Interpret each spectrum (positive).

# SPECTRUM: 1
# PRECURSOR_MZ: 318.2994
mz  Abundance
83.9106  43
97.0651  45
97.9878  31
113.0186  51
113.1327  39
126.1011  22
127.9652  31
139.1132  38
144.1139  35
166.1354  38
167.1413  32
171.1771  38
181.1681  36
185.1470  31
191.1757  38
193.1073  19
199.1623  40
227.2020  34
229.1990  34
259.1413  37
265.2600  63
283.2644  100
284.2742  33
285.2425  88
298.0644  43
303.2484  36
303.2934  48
Ion formula probably C18H40NO3+. Much of the strong signal is not assigned to this ion. Retention time: 6.6 min.

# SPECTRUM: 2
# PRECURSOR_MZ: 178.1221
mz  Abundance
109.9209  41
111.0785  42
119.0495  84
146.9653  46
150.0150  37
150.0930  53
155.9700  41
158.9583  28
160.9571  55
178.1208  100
Ion formula probably C11H16NO+. Retention time: 2.5 min.

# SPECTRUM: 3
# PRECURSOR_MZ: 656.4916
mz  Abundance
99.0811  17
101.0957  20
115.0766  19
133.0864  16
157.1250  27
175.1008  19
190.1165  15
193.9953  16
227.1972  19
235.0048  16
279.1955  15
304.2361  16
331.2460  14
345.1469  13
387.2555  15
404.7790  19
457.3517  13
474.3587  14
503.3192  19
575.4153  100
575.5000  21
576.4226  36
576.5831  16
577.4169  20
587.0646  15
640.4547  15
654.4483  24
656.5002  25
By mass alone: 115.0766 C6H11O2+. Retention time: 6.5 min.

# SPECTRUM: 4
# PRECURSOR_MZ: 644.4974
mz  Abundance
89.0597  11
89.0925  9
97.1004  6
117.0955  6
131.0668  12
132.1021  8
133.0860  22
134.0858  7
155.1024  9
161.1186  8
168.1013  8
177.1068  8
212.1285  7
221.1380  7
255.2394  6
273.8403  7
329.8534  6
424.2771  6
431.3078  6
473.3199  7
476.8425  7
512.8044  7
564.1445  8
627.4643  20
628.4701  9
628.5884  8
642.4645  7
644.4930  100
Ion formula probably C32H70NO11+. Retention time: 6.7 min.

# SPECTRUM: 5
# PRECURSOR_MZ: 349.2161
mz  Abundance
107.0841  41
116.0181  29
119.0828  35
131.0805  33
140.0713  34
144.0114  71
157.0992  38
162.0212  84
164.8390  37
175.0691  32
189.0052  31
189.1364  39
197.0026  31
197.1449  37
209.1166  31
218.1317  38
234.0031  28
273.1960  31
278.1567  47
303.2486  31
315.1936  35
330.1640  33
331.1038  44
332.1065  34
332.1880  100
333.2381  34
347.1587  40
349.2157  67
Precursor loses NH3 to 332.1880. By mass alone: 131.0805 C5H11N2O2+. Retention time: 4.1 min.

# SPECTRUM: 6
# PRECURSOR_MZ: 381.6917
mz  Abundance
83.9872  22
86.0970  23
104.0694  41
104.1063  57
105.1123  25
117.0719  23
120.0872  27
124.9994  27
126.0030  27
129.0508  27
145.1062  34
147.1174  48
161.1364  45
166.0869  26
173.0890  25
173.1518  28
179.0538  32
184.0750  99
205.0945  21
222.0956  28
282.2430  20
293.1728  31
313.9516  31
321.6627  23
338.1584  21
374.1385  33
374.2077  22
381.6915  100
By mass alone: 147.1174 C11H15+, 104.1063 C5H14NO+, 104.0694 C4H10NO2+, 86.0970 C5H12N+. Often a marker: 104.1063 (choline); isomers are possible. Retention time: 4.2 min.

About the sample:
Sample origin: Homo sapiens
Instrument: maXis
This injection: time: week 6; material: skin swab, Armpit; method: C18 positive ESI, maXis Q-TOF; treatment: common beauty products applied; clinical group: healthy
Study: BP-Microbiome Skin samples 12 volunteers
